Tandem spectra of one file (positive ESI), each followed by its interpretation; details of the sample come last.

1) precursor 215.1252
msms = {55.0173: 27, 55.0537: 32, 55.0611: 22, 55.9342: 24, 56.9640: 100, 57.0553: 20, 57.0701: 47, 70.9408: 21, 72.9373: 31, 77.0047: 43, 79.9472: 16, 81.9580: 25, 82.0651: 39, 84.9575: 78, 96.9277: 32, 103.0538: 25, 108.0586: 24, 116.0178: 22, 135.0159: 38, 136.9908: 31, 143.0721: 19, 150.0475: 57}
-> Fragments with one fitting formula: 82.0651 C5H8N+, 57.0701 C4H9+. tR 2.2 min.

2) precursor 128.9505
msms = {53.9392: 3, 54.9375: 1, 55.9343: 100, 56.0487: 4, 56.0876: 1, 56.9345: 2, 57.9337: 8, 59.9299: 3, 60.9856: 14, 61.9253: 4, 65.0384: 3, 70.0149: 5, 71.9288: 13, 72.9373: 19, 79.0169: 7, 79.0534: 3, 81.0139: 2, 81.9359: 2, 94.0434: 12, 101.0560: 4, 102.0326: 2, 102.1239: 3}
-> Reads as inorganic or metal-containing ion. Confidence 0.80. tR 2.3 min.

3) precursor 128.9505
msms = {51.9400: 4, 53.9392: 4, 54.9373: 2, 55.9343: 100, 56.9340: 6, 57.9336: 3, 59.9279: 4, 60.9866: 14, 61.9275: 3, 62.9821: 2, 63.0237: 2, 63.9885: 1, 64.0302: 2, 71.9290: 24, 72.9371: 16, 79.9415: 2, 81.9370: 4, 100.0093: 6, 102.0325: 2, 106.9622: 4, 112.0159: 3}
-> Reads as inorganic or metal-containing ion. Confidence 0.80. tR 2.3 min.

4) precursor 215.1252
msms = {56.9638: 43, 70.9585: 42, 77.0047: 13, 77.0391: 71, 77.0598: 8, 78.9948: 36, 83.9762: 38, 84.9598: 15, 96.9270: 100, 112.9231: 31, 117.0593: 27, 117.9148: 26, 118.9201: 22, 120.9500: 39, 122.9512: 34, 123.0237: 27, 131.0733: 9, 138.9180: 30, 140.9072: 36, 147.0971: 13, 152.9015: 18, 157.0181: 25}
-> Fragments with one fitting formula: 77.0598 C3H9O2+. tR 2.3 min.

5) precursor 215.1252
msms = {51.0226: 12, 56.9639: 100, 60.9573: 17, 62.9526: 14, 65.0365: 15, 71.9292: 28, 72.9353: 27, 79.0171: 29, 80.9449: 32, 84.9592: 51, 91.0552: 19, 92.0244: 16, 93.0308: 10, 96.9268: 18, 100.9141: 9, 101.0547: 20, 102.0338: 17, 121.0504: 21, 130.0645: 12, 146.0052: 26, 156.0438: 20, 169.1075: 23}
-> Fragments with one fitting formula: 169.1075 C7H13N4O+. tR 2.4 min.

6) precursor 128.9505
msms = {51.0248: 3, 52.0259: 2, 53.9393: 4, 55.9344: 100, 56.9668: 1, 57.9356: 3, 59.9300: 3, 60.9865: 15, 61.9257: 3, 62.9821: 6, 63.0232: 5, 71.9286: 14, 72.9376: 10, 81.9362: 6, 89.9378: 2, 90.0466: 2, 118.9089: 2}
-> Reads as inorganic or metal-containing ion. Confidence 0.80. tR 2.4 min.

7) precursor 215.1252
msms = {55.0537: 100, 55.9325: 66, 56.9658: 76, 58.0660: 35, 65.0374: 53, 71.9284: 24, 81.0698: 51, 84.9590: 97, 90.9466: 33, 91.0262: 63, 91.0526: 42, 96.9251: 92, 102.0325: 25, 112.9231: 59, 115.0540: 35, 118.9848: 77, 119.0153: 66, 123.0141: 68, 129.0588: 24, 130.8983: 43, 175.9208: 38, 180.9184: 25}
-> No annotation. tR 2.4 min.

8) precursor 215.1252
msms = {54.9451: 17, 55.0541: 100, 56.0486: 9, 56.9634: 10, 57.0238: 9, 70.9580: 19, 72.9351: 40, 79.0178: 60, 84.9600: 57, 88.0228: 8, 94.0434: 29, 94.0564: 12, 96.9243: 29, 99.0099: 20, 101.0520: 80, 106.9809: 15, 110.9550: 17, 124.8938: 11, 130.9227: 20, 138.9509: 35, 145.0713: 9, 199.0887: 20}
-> No annotation. tR 2.5 min.

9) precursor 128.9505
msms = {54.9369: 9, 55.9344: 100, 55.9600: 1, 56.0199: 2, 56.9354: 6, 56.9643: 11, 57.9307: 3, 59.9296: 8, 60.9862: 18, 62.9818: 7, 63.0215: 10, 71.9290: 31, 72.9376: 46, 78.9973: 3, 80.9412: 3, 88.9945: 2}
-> Reads as inorganic or metal-containing ion. Confidence 0.80. tR 2.5 min.

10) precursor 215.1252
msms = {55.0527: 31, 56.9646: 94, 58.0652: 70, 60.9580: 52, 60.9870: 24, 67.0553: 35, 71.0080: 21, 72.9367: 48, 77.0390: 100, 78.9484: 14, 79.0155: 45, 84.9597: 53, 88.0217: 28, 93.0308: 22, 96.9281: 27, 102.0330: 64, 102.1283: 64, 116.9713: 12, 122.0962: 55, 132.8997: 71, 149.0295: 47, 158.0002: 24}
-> Fragments with one fitting formula: 122.0962 C8H12N+, 58.0652 C3H8N+. tR 2.5 min.

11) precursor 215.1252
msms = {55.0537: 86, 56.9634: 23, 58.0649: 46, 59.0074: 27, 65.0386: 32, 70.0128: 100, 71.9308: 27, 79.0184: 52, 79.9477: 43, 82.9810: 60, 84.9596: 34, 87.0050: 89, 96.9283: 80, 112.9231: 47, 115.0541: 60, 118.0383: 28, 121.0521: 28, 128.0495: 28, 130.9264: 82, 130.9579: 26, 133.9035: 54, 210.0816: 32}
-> Fragments with one fitting formula: 58.0649 C3H8N+. tR 2.6 min.

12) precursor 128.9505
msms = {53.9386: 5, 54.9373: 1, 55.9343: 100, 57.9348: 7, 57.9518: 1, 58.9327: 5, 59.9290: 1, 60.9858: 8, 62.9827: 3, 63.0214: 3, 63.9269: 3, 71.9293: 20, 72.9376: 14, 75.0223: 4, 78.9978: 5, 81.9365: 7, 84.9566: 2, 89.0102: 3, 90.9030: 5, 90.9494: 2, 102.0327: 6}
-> Reads as inorganic or metal-containing ion. Confidence 0.80. tR 2.6 min.

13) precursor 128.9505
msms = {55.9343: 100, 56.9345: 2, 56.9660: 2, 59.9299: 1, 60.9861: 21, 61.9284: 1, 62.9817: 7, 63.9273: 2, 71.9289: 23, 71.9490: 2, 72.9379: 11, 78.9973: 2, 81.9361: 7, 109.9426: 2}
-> Reads as inorganic or metal-containing ion. Confidence 0.80. tR 2.7 min.

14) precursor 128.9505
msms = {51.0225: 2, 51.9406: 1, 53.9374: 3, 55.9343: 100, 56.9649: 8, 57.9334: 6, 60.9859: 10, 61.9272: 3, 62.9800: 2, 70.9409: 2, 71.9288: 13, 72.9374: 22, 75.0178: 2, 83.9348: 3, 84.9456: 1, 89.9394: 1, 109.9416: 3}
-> Reads as inorganic or metal-containing ion. Confidence 0.80. tR 2.7 min.

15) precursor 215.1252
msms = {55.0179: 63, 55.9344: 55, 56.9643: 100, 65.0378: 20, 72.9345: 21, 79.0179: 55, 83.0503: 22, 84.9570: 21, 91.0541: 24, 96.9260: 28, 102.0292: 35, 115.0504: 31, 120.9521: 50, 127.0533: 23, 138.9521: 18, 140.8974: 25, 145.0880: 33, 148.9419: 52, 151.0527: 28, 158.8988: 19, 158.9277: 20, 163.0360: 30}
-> Fragments with one fitting formula: 65.0378 C5H5+. tR 2.7 min.

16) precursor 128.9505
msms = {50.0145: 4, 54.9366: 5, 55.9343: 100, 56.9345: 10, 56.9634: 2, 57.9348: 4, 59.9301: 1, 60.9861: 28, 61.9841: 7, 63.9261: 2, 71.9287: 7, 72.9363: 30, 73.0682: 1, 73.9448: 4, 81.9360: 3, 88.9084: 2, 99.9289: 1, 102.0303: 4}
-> Reads as inorganic or metal-containing ion. Confidence 0.80. tR 2.8 min.

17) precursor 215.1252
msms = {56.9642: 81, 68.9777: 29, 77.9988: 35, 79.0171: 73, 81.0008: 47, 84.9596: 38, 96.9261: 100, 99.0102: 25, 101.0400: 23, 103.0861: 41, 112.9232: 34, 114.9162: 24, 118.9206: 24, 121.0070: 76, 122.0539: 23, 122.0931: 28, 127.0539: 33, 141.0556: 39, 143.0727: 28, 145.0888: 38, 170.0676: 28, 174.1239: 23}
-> Mass differences fit C2H7N to 170.0676. tR 2.8 min.

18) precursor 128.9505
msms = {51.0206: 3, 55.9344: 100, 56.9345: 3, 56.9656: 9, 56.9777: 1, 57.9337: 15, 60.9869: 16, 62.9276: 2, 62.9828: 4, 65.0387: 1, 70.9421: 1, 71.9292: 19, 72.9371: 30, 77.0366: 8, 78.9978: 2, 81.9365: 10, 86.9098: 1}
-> Reads as inorganic or metal-containing ion. Confidence 0.80. tR 2.8 min.

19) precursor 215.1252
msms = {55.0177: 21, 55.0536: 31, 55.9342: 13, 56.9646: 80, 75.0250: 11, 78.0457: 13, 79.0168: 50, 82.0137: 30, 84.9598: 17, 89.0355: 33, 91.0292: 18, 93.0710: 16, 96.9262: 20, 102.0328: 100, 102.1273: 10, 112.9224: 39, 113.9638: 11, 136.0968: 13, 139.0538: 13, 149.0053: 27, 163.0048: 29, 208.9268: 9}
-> Fragments with one fitting formula: 136.0968 C5H14NO3+, 91.0292 C5H3N2+, 55.0536 C4H7+. tR 2.8 min.

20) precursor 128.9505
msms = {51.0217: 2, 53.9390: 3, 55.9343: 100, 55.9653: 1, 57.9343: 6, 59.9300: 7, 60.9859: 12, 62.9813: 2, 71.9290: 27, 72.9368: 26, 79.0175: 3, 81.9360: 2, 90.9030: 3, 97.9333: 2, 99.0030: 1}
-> Reads as inorganic or metal-containing ion. Confidence 0.80. tR 2.9 min.

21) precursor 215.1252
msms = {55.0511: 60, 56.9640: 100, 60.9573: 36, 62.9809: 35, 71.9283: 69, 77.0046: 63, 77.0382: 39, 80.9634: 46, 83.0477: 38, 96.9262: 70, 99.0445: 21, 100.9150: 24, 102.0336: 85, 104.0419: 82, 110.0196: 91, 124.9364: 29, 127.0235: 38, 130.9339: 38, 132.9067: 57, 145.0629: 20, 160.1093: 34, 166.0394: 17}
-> Not annotated. tR 2.9 min.

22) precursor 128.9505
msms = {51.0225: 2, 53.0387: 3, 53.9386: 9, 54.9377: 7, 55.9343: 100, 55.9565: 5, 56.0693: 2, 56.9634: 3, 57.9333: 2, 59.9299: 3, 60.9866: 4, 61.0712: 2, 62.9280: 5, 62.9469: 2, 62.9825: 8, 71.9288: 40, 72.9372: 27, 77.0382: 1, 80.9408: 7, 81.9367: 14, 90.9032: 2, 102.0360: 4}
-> Reads as inorganic or metal-containing ion. Confidence 0.80. tR 2.9 min.

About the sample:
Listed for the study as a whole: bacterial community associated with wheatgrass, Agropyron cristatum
Acquired on: Agilent iFunnel 6550 Q-ToF LC/MS System
Study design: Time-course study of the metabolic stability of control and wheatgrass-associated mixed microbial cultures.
Material: mixed microbial culture
Data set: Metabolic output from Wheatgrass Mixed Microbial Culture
Tags: stability, MMC
Accession: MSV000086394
